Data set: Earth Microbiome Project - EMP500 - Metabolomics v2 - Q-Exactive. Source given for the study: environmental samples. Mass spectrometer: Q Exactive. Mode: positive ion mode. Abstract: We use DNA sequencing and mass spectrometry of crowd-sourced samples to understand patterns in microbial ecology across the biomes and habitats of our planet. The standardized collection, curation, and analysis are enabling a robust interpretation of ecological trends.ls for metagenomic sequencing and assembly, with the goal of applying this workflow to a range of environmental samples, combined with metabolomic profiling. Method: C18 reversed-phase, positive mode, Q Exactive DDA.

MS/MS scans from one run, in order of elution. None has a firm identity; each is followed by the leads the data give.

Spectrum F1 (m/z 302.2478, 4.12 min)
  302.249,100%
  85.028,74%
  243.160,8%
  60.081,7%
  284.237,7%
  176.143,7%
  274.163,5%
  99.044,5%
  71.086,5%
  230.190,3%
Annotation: Best ion formula, uncertain: C20H32NO+.

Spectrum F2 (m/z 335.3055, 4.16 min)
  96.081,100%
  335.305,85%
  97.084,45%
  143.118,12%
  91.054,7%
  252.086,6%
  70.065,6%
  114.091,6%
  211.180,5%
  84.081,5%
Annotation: Best ion formula, uncertain: C21H39N2O+. Another ion of the same compound would help confirm this.
Peaks:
  m/z 70.065 C4H8N+
  m/z 84.081 C5H10N+
  m/z 91.054 C7H7+
  m/z 96.081 C6H10N+
  m/z 114.091 C6H12NO+
  m/z 143.118 C7H15N2O+
  m/z 211.180 C12H23N2O+
  m/z 335.305 C21H39N2O+ (precursor)

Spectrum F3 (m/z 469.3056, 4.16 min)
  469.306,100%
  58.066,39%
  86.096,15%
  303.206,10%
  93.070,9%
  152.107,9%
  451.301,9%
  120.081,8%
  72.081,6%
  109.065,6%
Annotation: Best ion formula, uncertain: C28H41N2O4+.
Possible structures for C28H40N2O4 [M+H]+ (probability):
  COc1ccc(C(=O)C(CCCCC(CN(C)C)C(=O)c2ccc(OC)cc2)CN(C)C)cc1: 0.29
  CCOc1ccc(C(=O)C(CCC(CN(C)C)C(=O)c2ccc(OCC)cc2)CN(C)C)cc1: 0.11
  not listed: 0.60
Peaks:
  m/z 58.066 C3H8N+
  m/z 72.081 C4H10N+
  m/z 86.096 C5H12N+
  m/z 93.070 C7H9+
  m/z 109.065 C7H9O+
  m/z 120.081 C8H10N+
  m/z 152.107 C9H14NO+
  m/z 303.206 C18H27N2O2+
  m/z 469.306 C28H41N2O4+ (precursor)

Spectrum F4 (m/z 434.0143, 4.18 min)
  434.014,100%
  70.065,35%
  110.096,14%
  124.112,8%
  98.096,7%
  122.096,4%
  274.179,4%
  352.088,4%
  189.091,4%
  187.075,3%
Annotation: Low-mass fragments fit 124.112 C8H14N+, 122.096 C8H12N+, 110.096 C7H12N+, 98.096 C6H12N+, 70.065 C4H8N+. Commonly read as 70.065 (proline immonium), though other structures fit. Candidate ion formulas, none certain: C20H18BrClNO3+ 0.11. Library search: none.

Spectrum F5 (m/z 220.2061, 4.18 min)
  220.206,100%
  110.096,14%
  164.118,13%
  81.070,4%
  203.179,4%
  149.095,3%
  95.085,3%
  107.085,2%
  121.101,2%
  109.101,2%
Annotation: Best ion formula, uncertain: C15H26N+.
Peaks:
  m/z 81.070 C6H9+
  m/z 95.085 C7H11+
  m/z 107.085 C8H11+
  m/z 109.101 C8H13+
  m/z 110.096 C7H12N+
  m/z 121.101 C9H13+ (C6H13N lost)
  m/z 203.179 C15H23+ (NH3 lost)
  m/z 220.206 C15H26N+ (precursor)

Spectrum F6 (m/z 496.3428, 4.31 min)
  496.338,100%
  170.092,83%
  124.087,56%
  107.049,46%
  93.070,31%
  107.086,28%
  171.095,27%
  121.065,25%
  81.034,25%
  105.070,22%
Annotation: Low-mass fragments fit 170.092 C7H12N3O2+, 124.087 C6H10N3+, 121.065 C8H9O+, 107.086 C8H11+, 107.049 C7H7O+, 105.070 C8H9+, 93.070 C7H9+, 81.034 C5H5O+. Formula: undetermined. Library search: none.

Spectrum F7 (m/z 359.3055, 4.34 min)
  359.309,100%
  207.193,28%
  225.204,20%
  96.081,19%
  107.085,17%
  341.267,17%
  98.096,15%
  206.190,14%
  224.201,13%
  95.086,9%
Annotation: Best ion formula, uncertain: C23H39N2O+.
Peaks:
  m/z 95.086 C7H11+
  m/z 96.081 C6H10N+
  m/z 98.096 C6H12N+
  m/z 107.085 C8H11+
  m/z 206.190 C14H24N+
  m/z 224.201 C14H26NO+
  m/z 359.309 C23H39N2O+ (precursor)

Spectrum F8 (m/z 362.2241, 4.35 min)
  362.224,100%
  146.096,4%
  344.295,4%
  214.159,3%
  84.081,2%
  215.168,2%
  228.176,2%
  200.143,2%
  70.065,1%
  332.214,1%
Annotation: Losses from the precursor: CH2O to 332.214. Low-mass fragments fit 146.096 C10H12N+, 84.081 C5H10N+, 70.065 C4H8N+. Commonly read as 84.081 (lysine or pipecolate immonium), 70.065 (proline immonium), though other structures fit. Formula: undetermined. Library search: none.

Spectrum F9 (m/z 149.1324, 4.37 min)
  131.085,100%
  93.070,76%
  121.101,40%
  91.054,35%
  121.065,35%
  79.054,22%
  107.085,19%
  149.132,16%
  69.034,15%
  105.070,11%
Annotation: Ion formula C11H17+; adduct and structure open.
Peaks:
  m/z 79.054 C6H7+ (C5H10 lost)
  m/z 91.054 C7H7+ (C4H10 lost)
  m/z 93.070 C7H9+ (C4H8 lost)
  m/z 105.070 C8H9+ (C3H8 lost)
  m/z 107.085 C8H11+ (C3H6 lost)
  m/z 121.101 C9H13+ (C2H4 lost)
  m/z 149.132 C11H17+ (precursor)

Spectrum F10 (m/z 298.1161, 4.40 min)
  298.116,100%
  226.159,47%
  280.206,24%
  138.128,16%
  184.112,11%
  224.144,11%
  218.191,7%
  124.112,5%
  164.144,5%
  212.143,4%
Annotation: Best ion formula, uncertain: C15H25BrN+. A better scan would help confirm this.

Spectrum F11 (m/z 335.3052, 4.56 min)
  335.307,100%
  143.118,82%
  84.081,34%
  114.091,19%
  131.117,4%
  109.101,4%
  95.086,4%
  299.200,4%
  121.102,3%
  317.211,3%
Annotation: C21H39N2O+; most likely C21H38N2O as [M+H]+. No structure assigned.
Possible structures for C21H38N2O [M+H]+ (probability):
  CC(=O)NCCCCNCC=C(C)CCC=C(C)CCC=C(C)C (in silico): 0.12
  not listed: 0.88
Peaks:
  m/z 84.081 C5H10N+
  m/z 95.086 C7H11+
  m/z 109.101 C8H13+
  m/z 114.091 C6H12NO+
  m/z 131.117 C6H15N2O+
  m/z 143.118 C7H15N2O+
  m/z 335.307 C21H39N2O+ (precursor)

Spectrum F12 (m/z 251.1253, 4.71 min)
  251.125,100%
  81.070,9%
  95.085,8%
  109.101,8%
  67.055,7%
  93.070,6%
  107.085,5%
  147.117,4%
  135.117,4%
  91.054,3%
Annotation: C12H20NaO4+; most likely C12H20O4 as [M+Na]+. No structure assigned.
Peaks:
  m/z 67.055 C5H7+
  m/z 81.070 C6H9+
  m/z 91.054 C7H7+
  m/z 93.070 C7H9+
  m/z 95.085 C7H11+
  m/z 107.085 C8H11+
  m/z 109.101 C8H13+
  m/z 135.117 C10H15+
  m/z 147.117 C11H15+
  m/z 251.125 C12H20NaO4+ (precursor)

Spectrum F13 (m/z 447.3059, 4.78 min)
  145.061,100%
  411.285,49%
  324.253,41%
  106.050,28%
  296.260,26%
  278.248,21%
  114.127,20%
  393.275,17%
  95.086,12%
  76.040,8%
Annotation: Losses from the precursor: 2 H2O to 411.285, 3 H2O to 393.275. Candidate ion formulas, none certain: C22H43N2O7+ 0.57. Assuming C22H43N2O7+: fragments: 411.285 C22H39N2O5+, 393.275 C22H37N2O4+, 324.253 C19H34NO3+, 278.248 C18H32NO+, 145.061 C5H9N2O3+, 114.127 C7H16N+, 106.050 C3H8NO3+, 95.086 C7H11+, 76.040 C2H6NO2+. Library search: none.

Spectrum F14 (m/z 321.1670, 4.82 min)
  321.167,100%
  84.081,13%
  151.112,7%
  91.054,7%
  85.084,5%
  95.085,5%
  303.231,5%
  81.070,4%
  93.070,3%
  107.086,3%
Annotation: Low-mass fragments fit 151.112 C10H15O+, 107.086 C8H11+, 95.085 C7H11+, 93.070 C7H9+, 91.054 C7H7+, 84.081 C5H10N+, 81.070 C6H9+. Commonly read as 91.054 (benzyl or tropylium), 84.081 (lysine or pipecolate immonium), though other structures fit. Formula: undetermined. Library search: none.

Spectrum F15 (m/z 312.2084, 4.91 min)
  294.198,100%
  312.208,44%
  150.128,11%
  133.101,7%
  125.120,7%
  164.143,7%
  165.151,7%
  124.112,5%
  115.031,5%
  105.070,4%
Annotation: Losses from the precursor: H2O to 294.198. Low-mass fragments fit 164.143 C11H18N+, 150.128 C10H16N+, 133.101 C10H13+, 124.112 C8H14N+. Candidate ion formulas, none certain: C18H31ClNO+ 0.27. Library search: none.

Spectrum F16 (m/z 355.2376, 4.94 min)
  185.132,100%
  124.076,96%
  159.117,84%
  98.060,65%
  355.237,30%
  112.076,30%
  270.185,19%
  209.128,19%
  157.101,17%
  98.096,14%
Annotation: Best ion formula, uncertain: C22H31N2O2+.
Peaks:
  m/z 98.060 C5H8NO+
  m/z 98.096 C6H12N+
  m/z 112.076 C6H10NO+
  m/z 124.076 C7H10NO+
  m/z 157.101 C12H13+
  m/z 159.117 C12H15+
  m/z 185.132 C14H17+
  m/z 209.128 C11H17N2O2+
  m/z 270.185 C18H24NO+ (C4H7NO lost)
  m/z 355.237 C22H31N2O2+ (precursor)

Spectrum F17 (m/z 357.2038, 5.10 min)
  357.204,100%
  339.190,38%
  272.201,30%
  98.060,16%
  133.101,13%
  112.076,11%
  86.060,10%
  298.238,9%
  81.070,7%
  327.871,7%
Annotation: Best ion formula, uncertain: C20H30NaO4+. A better scan would help confirm this.

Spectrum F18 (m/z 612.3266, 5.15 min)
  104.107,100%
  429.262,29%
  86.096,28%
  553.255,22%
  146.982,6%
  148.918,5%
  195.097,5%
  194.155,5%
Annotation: C29H52NNaO9P+; most likely C29H52NO9P as [M+Na]+. No structure assigned.
Peaks:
  m/z 86.096 C5H12N+
  m/z 104.107 C5H14NO+
  m/z 146.982 C2H5NaO4P+

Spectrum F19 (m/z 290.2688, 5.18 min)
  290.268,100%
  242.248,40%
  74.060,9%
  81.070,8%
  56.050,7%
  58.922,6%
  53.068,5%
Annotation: Tentatively N,N-bis(2-hydroxyethyl)dodecan-1-amine oxide, CCCCCCCCCCCC[N+]([O-])(CCO)CCO or a related isomer (C16H35NO3, [M+H]+).
Possible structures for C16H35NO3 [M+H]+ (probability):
  N,N-bis(2-hydroxyethyl)dodecan-1-amine oxide, CCCCCCCCCCCC[N+]([O-])(CCO)CCO: 0.64
  not listed: 0.36
Peaks:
  m/z 56.050 C3H6N+
  m/z 74.060 C3H8NO+
  m/z 81.070 C6H9+
  m/z 242.248 C15H32NO+ (CH4O2 lost)
  m/z 290.268 C16H36NO3+ (precursor)

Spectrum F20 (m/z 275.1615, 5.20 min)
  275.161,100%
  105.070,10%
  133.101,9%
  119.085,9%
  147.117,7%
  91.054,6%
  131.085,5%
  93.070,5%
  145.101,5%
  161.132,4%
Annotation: Best ion formula, uncertain: C15H24NaO3+. Another ion of the same compound would help confirm this.
Peaks:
  m/z 91.054 C7H7+
  m/z 93.070 C7H9+
  m/z 105.070 C8H9+
  m/z 119.085 C9H11+
  m/z 131.085 C10H11+
  m/z 133.101 C10H13+
  m/z 145.101 C11H13+
  m/z 147.117 C11H15+
  m/z 161.132 C12H17+
  m/z 275.161 C15H24NaO3+ (precursor)

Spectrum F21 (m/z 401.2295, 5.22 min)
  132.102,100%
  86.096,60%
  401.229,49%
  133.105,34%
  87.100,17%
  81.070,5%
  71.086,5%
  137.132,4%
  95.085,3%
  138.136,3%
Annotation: Low-mass fragments fit 132.102 C6H14NO2+, 86.096 C5H12N+, 81.070 C6H9+. Commonly read as 86.096 (leucine or isoleucine immonium), though other structures fit. Formula: undetermined. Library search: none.

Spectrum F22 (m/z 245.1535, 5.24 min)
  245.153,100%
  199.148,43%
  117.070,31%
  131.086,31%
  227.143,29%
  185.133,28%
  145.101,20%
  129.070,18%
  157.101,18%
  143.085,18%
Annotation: Losses from the precursor: H2O to 227.143, CH2O2 to 199.148, C2H4O2 to 185.133. Low-mass fragments fit 157.101 C12H13+, 145.101 C11H13+, 143.085 C11H11+, 131.086 C10H11+, 129.070 C10H9+, 117.070 C9H9+. Formula: undetermined. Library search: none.

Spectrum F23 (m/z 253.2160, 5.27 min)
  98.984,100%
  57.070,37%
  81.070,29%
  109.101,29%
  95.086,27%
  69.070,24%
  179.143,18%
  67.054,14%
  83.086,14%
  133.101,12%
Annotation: Ion formula C16H29O2+; adduct and structure open.
Peaks:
  m/z 57.070 C4H9+
  m/z 67.054 C5H7+
  m/z 69.070 C5H9+
  m/z 81.070 C6H9+
  m/z 83.086 C6H11+
  m/z 95.086 C7H11+
  m/z 109.101 C8H13+
  m/z 133.101 C10H13+
  m/z 179.143 C12H19O+ (C4H10O lost)

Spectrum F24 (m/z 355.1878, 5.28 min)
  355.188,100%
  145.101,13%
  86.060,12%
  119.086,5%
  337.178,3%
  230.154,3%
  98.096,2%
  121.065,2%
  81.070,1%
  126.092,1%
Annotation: C20H28NaO4+; most likely C20H28O4 as [M+Na]+. No structure assigned. A better scan would help confirm this.
Peaks:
  m/z 81.070 C6H9+
  m/z 119.086 C9H11+
  m/z 121.065 C8H9O+
  m/z 145.101 C11H13+
  m/z 337.178 C20H26NaO3+ (H2O lost)
  m/z 355.188 C20H28NaO4+ (precursor)

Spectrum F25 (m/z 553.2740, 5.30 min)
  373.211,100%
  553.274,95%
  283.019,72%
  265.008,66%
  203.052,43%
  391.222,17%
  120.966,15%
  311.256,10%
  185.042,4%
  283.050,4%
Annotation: Losses from the precursor: C6H10O5 to 391.222, C6H12O6 to 373.211. Formula: undetermined. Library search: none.

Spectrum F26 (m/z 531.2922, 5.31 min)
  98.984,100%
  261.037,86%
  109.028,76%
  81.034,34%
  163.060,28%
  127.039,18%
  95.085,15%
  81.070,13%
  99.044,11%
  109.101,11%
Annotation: Low-mass fragments fit 163.060 C6H11O5+, 127.039 C6H7O3+, 109.101 C8H13+, 109.028 C6H5O2+, 99.044 C5H7O2+, 95.085 C7H11+, 81.070 C6H9+, 81.034 C5H5O+. Commonly read as 163.060 (hexose oxonium), though other structures fit. Candidate ion formulas, none certain: C28H44NaO8+ 0.35. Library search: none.

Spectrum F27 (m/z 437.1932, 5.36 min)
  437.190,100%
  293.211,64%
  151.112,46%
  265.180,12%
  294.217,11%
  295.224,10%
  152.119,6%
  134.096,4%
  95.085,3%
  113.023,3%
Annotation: Low-mass fragments fit 151.112 C10H15O+, 134.096 C9H12N+, 95.085 C7H11+. Formula: undetermined. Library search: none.

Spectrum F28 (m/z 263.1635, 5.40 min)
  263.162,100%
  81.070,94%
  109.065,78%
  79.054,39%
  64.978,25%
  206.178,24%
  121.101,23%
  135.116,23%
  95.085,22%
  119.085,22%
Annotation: Low-mass fragments fit 135.116 C10H15+, 121.101 C9H13+, 119.085 C9H11+, 109.065 C7H9O+, 95.085 C7H11+, 81.070 C6H9+, 79.054 C6H7+. Formula: undetermined. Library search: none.

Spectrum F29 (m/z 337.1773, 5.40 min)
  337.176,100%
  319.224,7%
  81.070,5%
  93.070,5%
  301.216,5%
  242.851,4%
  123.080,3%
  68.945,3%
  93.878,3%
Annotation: Best ion formula, uncertain: C20H26NaO3+.

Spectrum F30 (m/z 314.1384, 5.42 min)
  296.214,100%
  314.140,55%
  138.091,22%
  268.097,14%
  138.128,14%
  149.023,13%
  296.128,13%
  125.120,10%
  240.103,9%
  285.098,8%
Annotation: Ion formula C18H20NO4+; adduct and structure open.

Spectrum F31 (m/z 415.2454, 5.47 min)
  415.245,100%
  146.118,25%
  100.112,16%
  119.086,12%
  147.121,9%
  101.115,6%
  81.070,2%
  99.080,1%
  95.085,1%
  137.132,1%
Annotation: Low-mass fragments fit 146.118 C7H16NO2+, 119.086 C9H11+, 100.112 C6H14N+, 81.070 C6H9+. Formula: undetermined. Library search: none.

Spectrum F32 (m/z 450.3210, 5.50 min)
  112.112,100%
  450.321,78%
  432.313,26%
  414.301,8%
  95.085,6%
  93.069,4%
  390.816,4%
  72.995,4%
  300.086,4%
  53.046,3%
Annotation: Best ion formula, uncertain: C26H44NO5+.
Possible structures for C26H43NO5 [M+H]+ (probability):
  COC1C(OC(=O)N2CCCC2C(C)(C)O)CCC2(CO2)C1C1(C)CCC1CC=C(C)C: 0.08
  Glycoursodeoxycholic acid, CC(CCC(=O)NCC(=O)O)C1CCC2C3C(O)CC4CC(O)CCC4(C)C3CCC12C: 0.03
  not listed: 0.89
Peaks:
  m/z 93.069 C7H9+
  m/z 95.085 C7H11+
  m/z 112.112 C7H14N+
  m/z 414.301 C26H40NO3+ (2 H2O lost)
  m/z 450.321 C26H44NO5+ (precursor)

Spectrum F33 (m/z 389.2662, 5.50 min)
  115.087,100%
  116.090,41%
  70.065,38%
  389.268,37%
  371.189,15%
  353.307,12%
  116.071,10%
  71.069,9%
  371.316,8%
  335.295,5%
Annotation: Low-mass fragments fit 116.071 C5H10NO2+, 115.087 C5H11N2O+, 70.065 C4H8N+. Commonly read as 70.065 (proline immonium), though other structures fit. Formula: undetermined. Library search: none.

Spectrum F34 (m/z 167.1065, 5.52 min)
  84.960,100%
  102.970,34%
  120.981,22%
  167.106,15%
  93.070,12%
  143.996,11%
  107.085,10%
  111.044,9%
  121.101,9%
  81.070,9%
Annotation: Ion formula C10H15O2+; adduct and structure open. Some main peaks are unassigned, so the spectrum may be mixed.
